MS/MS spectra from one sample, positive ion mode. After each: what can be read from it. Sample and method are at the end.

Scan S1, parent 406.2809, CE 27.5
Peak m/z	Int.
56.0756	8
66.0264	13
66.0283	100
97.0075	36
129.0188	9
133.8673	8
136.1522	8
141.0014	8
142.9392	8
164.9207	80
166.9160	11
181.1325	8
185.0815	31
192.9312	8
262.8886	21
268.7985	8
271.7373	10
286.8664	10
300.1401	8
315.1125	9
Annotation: Best ion formula, uncertain: C20H40NO7+. The call may need more than this one scan. Much of the strong signal is not assigned to this ion. It comes off at 34.9 min.

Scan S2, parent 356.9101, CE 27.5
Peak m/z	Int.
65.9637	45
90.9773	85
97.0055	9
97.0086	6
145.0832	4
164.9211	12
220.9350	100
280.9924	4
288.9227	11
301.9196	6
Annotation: Reads as inorganic or metal-containing ion. Confidence 0.80. It comes off at 34.9 min.

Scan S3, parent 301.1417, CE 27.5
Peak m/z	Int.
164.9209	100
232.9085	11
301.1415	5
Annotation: The ion is C16H22NaO4+. Another ion of the same compound would help confirm this. Much of the strong signal is not assigned to this ion. The spectrum may be mixed. It comes off at 34.9 min.

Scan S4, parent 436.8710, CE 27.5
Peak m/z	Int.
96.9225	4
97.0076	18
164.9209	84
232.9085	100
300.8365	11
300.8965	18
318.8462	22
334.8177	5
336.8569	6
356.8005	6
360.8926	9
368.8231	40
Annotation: Reads as inorganic or metal-containing ion. Confidence 0.80. The spectrum may be mixed. It comes off at 34.9 min.

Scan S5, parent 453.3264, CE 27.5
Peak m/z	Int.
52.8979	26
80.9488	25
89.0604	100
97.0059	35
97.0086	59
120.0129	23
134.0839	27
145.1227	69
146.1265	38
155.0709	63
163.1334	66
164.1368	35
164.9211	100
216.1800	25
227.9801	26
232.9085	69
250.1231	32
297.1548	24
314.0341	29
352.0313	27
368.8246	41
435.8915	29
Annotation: The ion is C22H46NO8+. The selected precursor is its M+1 isotope peak. It comes off at 34.9 min.

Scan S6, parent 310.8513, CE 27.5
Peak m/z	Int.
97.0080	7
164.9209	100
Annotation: Reads as inorganic or metal-containing ion. A better scan would help confirm this. Confidence 0.78. It comes off at 34.9 min.

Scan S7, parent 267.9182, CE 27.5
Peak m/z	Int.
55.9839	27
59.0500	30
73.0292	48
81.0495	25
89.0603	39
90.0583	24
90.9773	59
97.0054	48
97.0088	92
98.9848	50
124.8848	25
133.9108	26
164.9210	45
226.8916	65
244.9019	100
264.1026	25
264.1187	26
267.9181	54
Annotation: Reads as inorganic or metal-containing ion. Confidence 0.80. The spectrum may be mixed. It comes off at 34.9 min.

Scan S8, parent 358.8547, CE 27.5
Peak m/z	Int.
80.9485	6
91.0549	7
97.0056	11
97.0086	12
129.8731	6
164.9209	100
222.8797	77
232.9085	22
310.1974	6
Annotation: Reads as inorganic or metal-containing ion. Confidence 0.80. The spectrum may be mixed. It comes off at 34.9 min.

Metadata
Sample origin: Homo sapiens
MS platform: Thermo Q Exactive Orbitrap
Study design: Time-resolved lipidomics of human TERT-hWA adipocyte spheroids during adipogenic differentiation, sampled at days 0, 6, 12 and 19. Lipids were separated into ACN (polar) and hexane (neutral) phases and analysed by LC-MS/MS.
This injection: material: Adipocyte spheroids; time: day 19; method: ACN phase; reversed phase C18; positive mode; treatment: adipogenic differentiation cocktail; strain: TERT-hWA; extract: ACN phase
Project: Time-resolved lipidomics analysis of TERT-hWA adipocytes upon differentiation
